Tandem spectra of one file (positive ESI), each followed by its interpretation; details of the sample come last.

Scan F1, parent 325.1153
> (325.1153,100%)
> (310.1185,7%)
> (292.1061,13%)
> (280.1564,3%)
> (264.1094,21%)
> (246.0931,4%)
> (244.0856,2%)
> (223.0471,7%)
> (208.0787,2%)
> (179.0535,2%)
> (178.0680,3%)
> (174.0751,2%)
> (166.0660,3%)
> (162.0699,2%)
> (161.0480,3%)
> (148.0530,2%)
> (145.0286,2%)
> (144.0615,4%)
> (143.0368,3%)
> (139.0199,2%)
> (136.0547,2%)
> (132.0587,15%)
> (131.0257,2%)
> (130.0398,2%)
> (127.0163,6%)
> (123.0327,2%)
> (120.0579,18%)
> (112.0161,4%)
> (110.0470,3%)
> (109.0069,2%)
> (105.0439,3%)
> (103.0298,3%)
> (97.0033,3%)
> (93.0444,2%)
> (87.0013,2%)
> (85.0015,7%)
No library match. Formula: undetermined. Low-mass fragments fit 166.0660 C12H8N+, 130.0398 C7H4N3+, 105.0439 C6H5N2+, 93.0444 C5H5N2+. Observed at 0.6 min.

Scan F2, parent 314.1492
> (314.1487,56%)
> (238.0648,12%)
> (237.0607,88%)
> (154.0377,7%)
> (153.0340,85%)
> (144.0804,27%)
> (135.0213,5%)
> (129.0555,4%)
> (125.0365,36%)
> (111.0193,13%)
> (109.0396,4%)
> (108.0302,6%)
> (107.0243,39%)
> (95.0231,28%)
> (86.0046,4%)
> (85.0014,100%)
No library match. Formula: undetermined. Low-mass fragments fit 144.0804 C10H10N+, 95.0231 C4H3N2O+. Observed at 0.6 min.

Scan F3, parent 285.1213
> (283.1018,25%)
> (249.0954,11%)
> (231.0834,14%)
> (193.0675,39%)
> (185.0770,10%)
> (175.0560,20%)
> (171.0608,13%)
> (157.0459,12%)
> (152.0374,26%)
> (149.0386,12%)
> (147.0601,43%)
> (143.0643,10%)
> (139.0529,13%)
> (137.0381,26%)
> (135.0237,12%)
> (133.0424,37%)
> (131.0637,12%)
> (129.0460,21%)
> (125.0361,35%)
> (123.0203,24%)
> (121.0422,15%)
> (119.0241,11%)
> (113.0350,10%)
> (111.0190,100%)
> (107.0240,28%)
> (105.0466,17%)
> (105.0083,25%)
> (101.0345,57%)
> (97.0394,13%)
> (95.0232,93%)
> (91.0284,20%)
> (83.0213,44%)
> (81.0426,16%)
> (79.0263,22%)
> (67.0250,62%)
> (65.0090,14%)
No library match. Formula: undetermined. Low-mass fragments fit 111.0190 C4H3N2O2+, 101.0345 C3H5N2O2+, 97.0394 C4H5N2O+, 95.0232 C4H3N2O+, 91.0284 C5H3N2+. Observed at 0.6 min.

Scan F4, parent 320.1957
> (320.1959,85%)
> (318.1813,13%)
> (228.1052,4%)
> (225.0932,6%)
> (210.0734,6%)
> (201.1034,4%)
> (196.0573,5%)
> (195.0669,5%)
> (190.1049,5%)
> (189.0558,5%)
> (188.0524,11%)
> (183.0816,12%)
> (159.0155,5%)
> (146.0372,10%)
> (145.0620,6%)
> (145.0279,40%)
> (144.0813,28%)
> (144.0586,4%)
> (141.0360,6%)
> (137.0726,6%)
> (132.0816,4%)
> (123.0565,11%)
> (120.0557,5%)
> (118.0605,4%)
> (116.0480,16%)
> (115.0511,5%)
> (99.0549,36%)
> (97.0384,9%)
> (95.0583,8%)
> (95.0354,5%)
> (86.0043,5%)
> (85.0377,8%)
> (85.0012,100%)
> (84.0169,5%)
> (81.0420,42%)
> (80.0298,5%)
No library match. Formula: undetermined. Low-mass fragments fit 144.0813 C10H10N+, 99.0549 C4H7N2O+. Observed at 0.8 min.

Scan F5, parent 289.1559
> (244.1419,7%)
> (217.0224,11%)
> (199.0076,10%)
> (191.0881,8%)
> (175.0960,9%)
> (173.0790,7%)
> (171.0982,19%)
> (157.0783,8%)
> (147.0993,8%)
> (147.0703,7%)
> (145.0806,10%)
> (144.0806,100%) C10H10N+ (loss of C6H11NO3)
> (143.0630,19%)
> (142.0542,11%)
> (137.0377,9%)
> (133.0406,10%) C7H5N2O+ (loss of C9H16O2)
> (131.0629,19%)
> (130.0635,7%)
> (129.0449,16%) C8H5N2+ (loss of C8H16O3)
> (128.0393,7%)
> (121.0402,13%) C6H5N2O+ (loss of C10H16O2)
> (119.0609,8%) C7H7N2+ (loss of C9H14O3)
> (117.0455,7%) C7H5N2+ (loss of C9H16O3)
> (112.0639,7%)
> (109.0400,8%) C5H5N2O+ (loss of C11H16O2)
> (105.0450,20%) C6H5N2+ (loss of C10H16O3)
> (101.0348,12%) C3H5N2O2+ (loss of C13H16O)
> (95.0234,9%) C4H3N2O+ (loss of C12H18O2)
> (93.0420,12%)
> (91.0283,15%) C5H3N2+ (loss of C11H18O3)
> (84.0527,20%)
> (83.0213,12%)
> (81.0429,10%)
> (79.0276,18%)
> (71.0204,7%)
> (67.0271,9%)
Tentative composition C16H21N2O3+. Observed at 1.9 min.

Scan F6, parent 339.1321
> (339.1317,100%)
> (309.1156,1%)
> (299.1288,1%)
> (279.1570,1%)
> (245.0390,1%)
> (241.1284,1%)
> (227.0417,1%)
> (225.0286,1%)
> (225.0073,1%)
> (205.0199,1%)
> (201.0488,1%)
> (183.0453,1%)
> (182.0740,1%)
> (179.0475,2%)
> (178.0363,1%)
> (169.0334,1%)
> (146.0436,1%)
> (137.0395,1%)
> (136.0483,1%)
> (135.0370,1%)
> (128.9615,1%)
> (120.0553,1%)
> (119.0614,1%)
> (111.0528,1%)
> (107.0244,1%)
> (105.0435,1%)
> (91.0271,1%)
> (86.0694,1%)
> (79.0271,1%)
Tentative composition C17H20N2NaO4+. Observed at 2.1 min.

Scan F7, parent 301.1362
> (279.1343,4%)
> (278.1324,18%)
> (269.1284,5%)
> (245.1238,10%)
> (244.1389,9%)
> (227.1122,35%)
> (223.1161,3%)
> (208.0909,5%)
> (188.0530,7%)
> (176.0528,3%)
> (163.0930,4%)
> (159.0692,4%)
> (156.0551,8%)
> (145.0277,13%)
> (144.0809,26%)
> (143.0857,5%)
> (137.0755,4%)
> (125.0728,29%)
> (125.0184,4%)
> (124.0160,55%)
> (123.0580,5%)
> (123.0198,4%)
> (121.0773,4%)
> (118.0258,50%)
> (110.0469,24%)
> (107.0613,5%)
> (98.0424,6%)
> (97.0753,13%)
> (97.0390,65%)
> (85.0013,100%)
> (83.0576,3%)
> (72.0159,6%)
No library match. Formula: undetermined. Low-mass fragments fit 144.0809 C10H10N+, 143.0857 C11H11+, 97.0753 C5H9N2+, 97.0390 C4H5N2O+. Observed at 2.5 min.

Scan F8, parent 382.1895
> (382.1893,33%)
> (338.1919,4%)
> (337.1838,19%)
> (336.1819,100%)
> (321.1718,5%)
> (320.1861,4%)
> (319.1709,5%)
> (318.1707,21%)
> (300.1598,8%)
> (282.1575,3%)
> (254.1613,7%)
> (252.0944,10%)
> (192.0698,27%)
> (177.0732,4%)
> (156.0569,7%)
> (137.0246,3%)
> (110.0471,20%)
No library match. Ranked ion formulas (unconfirmed): C19H29ClN3O3+, score 0.09. Losses from the precursor: CH2O2 to 336.1819. Observed at 2.5 min.

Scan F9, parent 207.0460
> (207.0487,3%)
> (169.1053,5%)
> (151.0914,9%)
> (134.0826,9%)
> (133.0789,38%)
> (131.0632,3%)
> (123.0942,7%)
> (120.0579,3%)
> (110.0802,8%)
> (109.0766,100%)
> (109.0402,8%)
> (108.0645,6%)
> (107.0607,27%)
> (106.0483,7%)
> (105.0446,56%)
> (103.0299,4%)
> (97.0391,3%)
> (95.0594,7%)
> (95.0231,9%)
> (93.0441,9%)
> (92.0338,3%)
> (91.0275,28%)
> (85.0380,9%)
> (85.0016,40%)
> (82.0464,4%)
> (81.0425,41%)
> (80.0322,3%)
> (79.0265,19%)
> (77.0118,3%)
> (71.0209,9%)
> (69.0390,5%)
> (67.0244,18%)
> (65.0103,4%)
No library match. Formula: undetermined. Observed at 2.8 min.

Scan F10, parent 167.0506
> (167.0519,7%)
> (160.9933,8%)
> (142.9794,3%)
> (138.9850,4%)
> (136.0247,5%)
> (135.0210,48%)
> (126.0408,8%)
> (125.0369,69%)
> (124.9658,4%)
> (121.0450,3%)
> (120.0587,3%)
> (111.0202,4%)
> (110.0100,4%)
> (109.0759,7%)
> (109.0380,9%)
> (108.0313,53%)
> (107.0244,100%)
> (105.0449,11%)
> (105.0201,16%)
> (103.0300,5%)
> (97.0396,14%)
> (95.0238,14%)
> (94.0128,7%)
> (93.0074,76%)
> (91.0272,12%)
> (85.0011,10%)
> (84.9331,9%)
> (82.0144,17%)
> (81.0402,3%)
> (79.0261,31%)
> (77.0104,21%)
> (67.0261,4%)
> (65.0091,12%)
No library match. Formula: undetermined. Low-mass fragments fit 105.0449 C6H5N2+. Observed at 2.8 min.

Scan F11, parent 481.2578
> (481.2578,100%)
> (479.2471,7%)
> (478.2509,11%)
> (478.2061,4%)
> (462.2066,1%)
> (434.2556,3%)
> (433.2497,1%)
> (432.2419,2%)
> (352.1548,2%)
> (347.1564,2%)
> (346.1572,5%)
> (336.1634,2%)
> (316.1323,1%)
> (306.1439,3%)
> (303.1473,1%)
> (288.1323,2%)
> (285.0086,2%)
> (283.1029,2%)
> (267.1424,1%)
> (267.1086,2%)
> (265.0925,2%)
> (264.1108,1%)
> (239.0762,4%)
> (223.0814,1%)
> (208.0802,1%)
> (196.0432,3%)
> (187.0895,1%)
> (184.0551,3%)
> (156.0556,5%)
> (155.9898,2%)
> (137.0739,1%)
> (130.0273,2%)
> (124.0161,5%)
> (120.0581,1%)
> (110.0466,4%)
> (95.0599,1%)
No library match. Formula: undetermined. Low-mass fragments fit 156.0556 C9H6N3+, 95.0599 C5H7N2+. Observed at 2.8 min.

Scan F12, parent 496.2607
> (496.2615,100%) C31H34N3O3+ (precursor)
> (494.2384,14%)
> (478.2514,3%) C31H32N3O2+ (loss of H2O)
> (477.2193,2%)
> (476.2239,2%)
> (452.2677,6%) C30H34N3O+ (loss of CO2)
> (451.2565,12%)
> (450.2558,41%) C30H32N3O+ (loss of CH2O2)
> (448.2392,2%) C30H30N3O+ (loss of CH4O2)
> (435.2422,3%) C30H31N2O+ (loss of CH3NO2)
> (432.2431,3%) C30H30N3+ (loss of CH2O2 + H2O)
> (414.2311,1%)
> (365.1880,1%)
> (363.1691,2%) C22H23N2O3+ (loss of C9H11N)
> (312.1085,2%)
> (303.1478,2%)
> (295.1394,4%)
> (295.0878,2%) C20H11N2O+
> (275.1515,2%)
> (268.1164,6%)
> (251.0890,2%)
> (222.1083,6%)
> (162.0938,2%)
> (156.0561,10%) C9H6N3+
> (139.0169,2%)
> (137.0368,1%)
> (136.0396,1%)
> (110.0464,6%)
Tentative composition C31H34N3O3+. Observed at 3.0 min.

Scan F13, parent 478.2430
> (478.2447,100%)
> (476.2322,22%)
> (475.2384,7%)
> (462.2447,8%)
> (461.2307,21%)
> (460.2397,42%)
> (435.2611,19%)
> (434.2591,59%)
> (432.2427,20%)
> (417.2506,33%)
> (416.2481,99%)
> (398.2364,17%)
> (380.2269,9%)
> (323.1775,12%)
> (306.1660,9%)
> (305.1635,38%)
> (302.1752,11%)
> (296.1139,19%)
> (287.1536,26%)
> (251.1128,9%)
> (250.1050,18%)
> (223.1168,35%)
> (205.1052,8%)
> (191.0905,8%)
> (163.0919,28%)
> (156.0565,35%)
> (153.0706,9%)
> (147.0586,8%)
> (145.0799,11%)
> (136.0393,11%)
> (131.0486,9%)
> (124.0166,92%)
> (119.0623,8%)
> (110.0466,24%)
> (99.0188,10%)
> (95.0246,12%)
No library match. Formula: undetermined. Low-mass fragments fit 153.0706 C12H9+, 99.0188 C3H3N2O2+. Observed at 3.0 min.

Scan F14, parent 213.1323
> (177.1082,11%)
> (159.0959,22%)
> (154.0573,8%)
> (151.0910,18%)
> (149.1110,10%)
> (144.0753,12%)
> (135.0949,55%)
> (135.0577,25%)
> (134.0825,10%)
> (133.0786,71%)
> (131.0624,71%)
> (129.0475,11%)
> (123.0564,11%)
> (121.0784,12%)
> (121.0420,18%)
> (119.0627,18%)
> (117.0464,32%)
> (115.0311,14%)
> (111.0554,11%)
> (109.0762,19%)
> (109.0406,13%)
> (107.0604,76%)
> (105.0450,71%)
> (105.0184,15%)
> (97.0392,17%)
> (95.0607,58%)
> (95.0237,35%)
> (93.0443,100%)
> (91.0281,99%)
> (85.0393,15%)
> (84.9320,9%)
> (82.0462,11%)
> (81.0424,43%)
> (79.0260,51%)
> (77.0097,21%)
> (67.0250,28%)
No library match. Formula: undetermined. Low-mass fragments fit 97.0392 C4H5N2O+, 93.0443 C5H5N2+, 85.0393 C3H5N2O+. Observed at 3.0 min.

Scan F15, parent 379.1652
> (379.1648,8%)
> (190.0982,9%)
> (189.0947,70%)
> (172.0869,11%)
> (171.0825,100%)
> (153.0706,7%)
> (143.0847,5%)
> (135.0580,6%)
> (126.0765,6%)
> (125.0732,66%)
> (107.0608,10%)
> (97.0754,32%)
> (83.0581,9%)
Tentative composition C22H23N2O4+. Much of the strong signal is not assigned to this ion. Observed at 3.1 min.

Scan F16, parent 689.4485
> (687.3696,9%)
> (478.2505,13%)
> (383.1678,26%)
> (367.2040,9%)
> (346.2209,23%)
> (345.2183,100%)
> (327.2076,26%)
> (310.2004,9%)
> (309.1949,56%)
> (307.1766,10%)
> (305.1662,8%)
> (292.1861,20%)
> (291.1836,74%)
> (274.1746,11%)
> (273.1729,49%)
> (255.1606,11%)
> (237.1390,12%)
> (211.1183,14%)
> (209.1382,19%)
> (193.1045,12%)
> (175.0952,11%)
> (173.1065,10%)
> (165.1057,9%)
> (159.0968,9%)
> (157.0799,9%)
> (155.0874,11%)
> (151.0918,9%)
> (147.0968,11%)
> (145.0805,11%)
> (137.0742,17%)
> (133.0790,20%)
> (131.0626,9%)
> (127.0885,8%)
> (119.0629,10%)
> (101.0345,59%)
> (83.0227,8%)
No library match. Formula: undetermined. Low-mass fragments fit 173.1065 C11H13N2+, 101.0345 C3H5N2O2+. Observed at 3.2 min.

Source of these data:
Source: Cantharellus subalbidus
Mass spectrometer: impact HD
Study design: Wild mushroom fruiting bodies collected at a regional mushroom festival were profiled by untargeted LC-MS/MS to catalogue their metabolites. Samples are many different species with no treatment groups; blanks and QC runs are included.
This injection: setting: wild collected, mushroom festival, rural; extract: methanol; material: mushroom fruiting body tissue
Study: Mount Pisgah Mushrooms 2019 Samples
Tags: Mushrooms, Mount Pisgah
Accession: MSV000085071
